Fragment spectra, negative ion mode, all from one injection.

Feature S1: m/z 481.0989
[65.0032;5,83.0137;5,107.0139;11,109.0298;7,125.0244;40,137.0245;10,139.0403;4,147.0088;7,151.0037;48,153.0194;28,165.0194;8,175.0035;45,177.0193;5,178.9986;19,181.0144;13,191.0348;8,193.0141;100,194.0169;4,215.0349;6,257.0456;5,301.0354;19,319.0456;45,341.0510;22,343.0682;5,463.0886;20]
Tentatively O=C1c2c(O)cc(OC3OC(CO)C(O)C(O)C3O)cc2OC(c2cc(O)c(O)c(O)c2)C1O or a related isomer (C21H22O13, [M-H]-). (p = 0.51). CE 27.5.
Peak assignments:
65.0032: C4HO-
83.0137: C4H3O2-
109.0298: C6H5O2-
125.0244: C6H5O3-
137.0245: C7H5O3-
139.0403: C7H7O3-
153.0194: C7H5O4-
165.0194: C8H5O4-
177.0193: C9H5O4-
181.0144: C8H5O5-
191.0348: C10H7O4-
193.0141: C9H5O5-
215.0349: C12H7O4-
257.0456: C14H9O5-
301.0354: C15H9O7-
319.0456: C15H11O8-
341.0510: C14H13O10-
343.0682: C14H15O10-
463.0886: C21H19O12- (H2O lost)
Structure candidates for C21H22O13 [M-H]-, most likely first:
O=C1c2c(O)cc(OC3OC(CO)C(O)C(O)C3O)cc2OC(c2cc(O)c(O)c(O)c2)C1O, p=26%
something else, p=74%

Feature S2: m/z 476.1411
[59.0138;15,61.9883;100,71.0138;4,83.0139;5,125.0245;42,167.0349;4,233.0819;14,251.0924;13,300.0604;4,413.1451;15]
Small ions: 125.0245 C6H5O3-, 59.0138 C2H3O2-. CE 27.5.

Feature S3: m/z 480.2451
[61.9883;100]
Formula candidates: C21H38NO11- 0.87. CE 27.5.

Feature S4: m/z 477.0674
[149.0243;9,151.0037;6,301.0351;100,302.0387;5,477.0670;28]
Tentatively O=C(O)C1OC(Oc2cc(O)c3c(=O)cc(-c4ccc(O)c(O)c4)oc3c2O)C(O)C(O)C1O or a related isomer (C21H18O13, [M-H]-). (p = 0.52). CE 27.5.
Peak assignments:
149.0243: C8H5O3-
301.0351: C15H9O7-
477.0670: precursor

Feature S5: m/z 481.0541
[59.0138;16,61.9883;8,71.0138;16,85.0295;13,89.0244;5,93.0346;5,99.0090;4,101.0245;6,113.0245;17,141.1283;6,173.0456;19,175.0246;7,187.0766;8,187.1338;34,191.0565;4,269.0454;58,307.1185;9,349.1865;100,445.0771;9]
Ion formula C21H18ClO11-; adduct and structure open. (p = 0.98). CE 27.5.
Peak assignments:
59.0138: C2H3O2-
71.0138: C3H3O2-
85.0295: C4H5O2-
89.0244: C3H5O3-
93.0346: C6H5O-
99.0090: C4H3O3-
101.0245: C4H5O3-
113.0245: C5H5O3-
173.0456: C7H9O5-
175.0246: C6H7O6-
187.0766: C12H11O2-
191.0565: C7H11O6-
269.0454: C15H9O5-
445.0771: C21H17O11- (HCl lost)

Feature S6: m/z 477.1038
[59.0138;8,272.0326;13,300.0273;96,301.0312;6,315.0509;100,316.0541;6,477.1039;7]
Tentatively Neochilenin, COc1c(-c2ccc(OC3OC(CO)C(O)C(O)C3O)c(O)c2)oc2cc(O)cc(O)c2c1=O or a related isomer (C22H22O12, [M-H]-). Class: Flavonoids. (p = 0.52). CE 27.5.
Peak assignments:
59.0138: C2H3O2-
272.0326: C14H8O6-•
300.0273: C15H8O7-•
315.0509: C16H11O7-
477.1039: precursor

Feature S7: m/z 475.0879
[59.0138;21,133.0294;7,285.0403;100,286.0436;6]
Tentatively Luteolin 7-methylglucuronide, COC(=O)C1OC(Oc2cc(O)c3c(=O)cc(-c4ccc(O)c(O)c4)oc3c2)C(O)C(O)C1O or a related isomer (C22H20O12, [M-H]-). Class: Flavonoids. (p = 0.52). CE 27.5.
Peak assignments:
59.0138: C2H3O2-
133.0294: C8H5O2-
285.0403: C15H9O6-

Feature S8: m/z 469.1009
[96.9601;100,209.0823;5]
Formula candidates: C17H25O13S- 0.09. CE 27.5.

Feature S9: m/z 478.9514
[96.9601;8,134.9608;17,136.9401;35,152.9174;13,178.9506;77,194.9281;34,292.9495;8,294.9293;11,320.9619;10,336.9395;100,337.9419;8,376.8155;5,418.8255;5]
Reads as inorganic or metal-containing ion. (p = 0.80). CE 27.5.

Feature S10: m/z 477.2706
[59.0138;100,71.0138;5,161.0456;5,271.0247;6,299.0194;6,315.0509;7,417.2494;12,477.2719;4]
C23H41O10-; most likely C21H38O8 as [M+CH3COO]-. No structure assigned. Class: Prenol lipids. (p = 0.79). CE 27.5.
Peak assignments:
59.0138: C2H3O2-
71.0138: C3H3O2-
161.0456: C6H9O5-
417.2494: C21H37O8- (C2H4O2 lost)
477.2719: precursor

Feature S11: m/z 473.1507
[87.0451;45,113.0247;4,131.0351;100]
Small ions: 131.0351 C5H7O4-, 87.0451 C4H7O2-. Formula candidates: C30H21N2O4- 0.42. CE 27.5.

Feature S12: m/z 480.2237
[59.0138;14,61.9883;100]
Small ions: 59.0138 C2H3O2-. Formula candidates: C24H34NO9- 0.82. CE 27.5.

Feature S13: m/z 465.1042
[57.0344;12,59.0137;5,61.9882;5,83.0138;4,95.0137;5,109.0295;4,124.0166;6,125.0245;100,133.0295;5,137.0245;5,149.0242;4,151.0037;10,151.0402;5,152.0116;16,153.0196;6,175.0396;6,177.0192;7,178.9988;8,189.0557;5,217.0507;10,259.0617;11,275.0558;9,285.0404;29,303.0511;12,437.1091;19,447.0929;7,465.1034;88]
[M-H]- of C21H22O12; probably O=C1c2c(O)cc(O)cc2OC(c2ccc(O)c(OC3OC(CO)C(O)C(O)C3O)c2)C1O or a near isomer. (p = 0.71). CE 27.5.
Peak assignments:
57.0344: C3H5O-
59.0137: C2H3O2-
83.0138: C4H3O2-
95.0137: C5H3O2-
109.0295: C6H5O2-
125.0245: C6H5O3-
133.0295: C8H5O2-
137.0245: C7H5O3-
149.0242: C8H5O3-
151.0402: C8H7O3-
152.0116: C7H4O4-•
153.0196: C7H5O4-
175.0396: C10H7O3-
177.0192: C9H5O4-
189.0557: C11H9O3-
217.0507: C12H9O4-
259.0617: C14H11O5-
275.0558: C14H11O6-
285.0404: C15H9O6-
303.0511: C15H11O7-
437.1091: C20H21O11- (CO lost)
447.0929: C21H19O11- (H2O lost)
465.1034: precursor

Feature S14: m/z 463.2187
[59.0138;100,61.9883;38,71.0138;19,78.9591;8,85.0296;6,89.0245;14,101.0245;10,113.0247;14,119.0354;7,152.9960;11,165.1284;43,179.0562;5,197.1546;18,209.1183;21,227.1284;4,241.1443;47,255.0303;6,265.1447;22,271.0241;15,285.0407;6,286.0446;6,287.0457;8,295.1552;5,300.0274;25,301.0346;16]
Ion formula probably C21H35O11-. (p = 0.63). CE 27.5.
Peak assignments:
59.0138: C2H3O2-
71.0138: C3H3O2-
85.0296: C4H5O2-
89.0245: C3H5O3-
101.0245: C4H5O3-
113.0247: C5H5O3-
119.0354: C4H7O4-
165.1284: C11H17O-
179.0562: C6H11O6-
197.1546: C12H21O2-
209.1183: C12H17O3-
227.1284: C12H19O4-
241.1443: C13H21O4-
265.1447: C15H21O4-
295.1552: C16H23O5-

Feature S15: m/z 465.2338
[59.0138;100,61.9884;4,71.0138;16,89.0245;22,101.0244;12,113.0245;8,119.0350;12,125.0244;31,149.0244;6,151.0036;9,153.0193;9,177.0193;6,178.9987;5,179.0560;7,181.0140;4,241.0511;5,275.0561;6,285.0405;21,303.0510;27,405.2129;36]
C21H37O11-; most likely C19H34O9 as [M+CH3COO]-. No structure assigned. (p = 0.83). CE 27.5.
Peak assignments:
59.0138: C2H3O2-
71.0138: C3H3O2-
89.0245: C3H5O3-
101.0244: C4H5O3-
113.0245: C5H5O3-
119.0350: C4H7O4-
125.0244: C6H5O3-
149.0244: C8H5O3-
153.0193: C7H5O4-
177.0193: C9H5O4-
179.0560: C6H11O6-
181.0140: C8H5O5-
241.0511: C14H9O4-
405.2129: C19H33O9- (C2H4O2 lost)

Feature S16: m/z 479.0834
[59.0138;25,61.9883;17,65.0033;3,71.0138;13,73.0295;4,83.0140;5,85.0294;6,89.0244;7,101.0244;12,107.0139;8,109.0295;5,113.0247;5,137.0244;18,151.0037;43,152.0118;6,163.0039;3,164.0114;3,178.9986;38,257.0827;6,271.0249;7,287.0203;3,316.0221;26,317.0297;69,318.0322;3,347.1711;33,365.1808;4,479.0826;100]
Ion formula C21H19O13-; adduct and structure open. (p = 1.00). CE 27.5.
Peak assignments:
59.0138: C2H3O2-
65.0033: C4HO-
71.0138: C3H3O2-
73.0295: C3H5O2-
83.0140: C4H3O2-
85.0294: C4H5O2-
89.0244: C3H5O3-
101.0244: C4H5O3-
109.0295: C6H5O2-
113.0247: C5H5O3-
137.0244: C7H5O3-
257.0827: C15H13O4-
316.0221: C15H8O8-•
479.0826: precursor

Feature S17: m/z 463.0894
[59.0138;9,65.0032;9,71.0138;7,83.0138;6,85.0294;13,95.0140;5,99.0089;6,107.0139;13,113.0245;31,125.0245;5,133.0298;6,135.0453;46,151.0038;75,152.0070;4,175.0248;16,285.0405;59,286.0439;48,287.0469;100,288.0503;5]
Ion formula C21H19O12-; adduct and structure open. (p = 0.96). CE 27.5.
Peak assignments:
59.0138: C2H3O2-
65.0032: C4HO-
71.0138: C3H3O2-
83.0138: C4H3O2-
85.0294: C4H5O2-
95.0140: C5H3O2-
99.0089: C4H3O3-
113.0245: C5H5O3-
125.0245: C6H5O3-
133.0298: C8H5O2-
135.0453: C8H7O2-
175.0248: C6H7O6-
285.0405: C15H9O6-

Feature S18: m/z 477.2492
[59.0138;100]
Ion formula probably C26H37O8-. (p = 0.53). CE 27.5.
Peak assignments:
59.0138: C2H3O2-

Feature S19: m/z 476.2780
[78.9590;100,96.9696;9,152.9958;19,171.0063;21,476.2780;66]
[M-H]- of C23H44NO7P; probably GP-NAE 18:2, CCCCCC=CCC=CCCCCCCCC(=O)NCCOP(=O)(O)OCC(O)CO or a near isomer. Class: Glycerophospholipids. (p = 0.78). CE 27.5.
Peak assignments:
78.9590: O3P-
96.9696: H2O4P-
152.9958: C3H6O5P-
171.0063: C3H8O6P-
476.2780: precursor
Structure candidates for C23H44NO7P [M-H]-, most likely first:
GP-NAE 18:2, CCCCCC=CCC=CCCCCCCCC(=O)NCCOP(=O)(O)OCC(O)CO, p=78%
something else, p=22%

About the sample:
Organism listed for the study: Biancaea decapetala
Acquired on: Q Exactive
Project: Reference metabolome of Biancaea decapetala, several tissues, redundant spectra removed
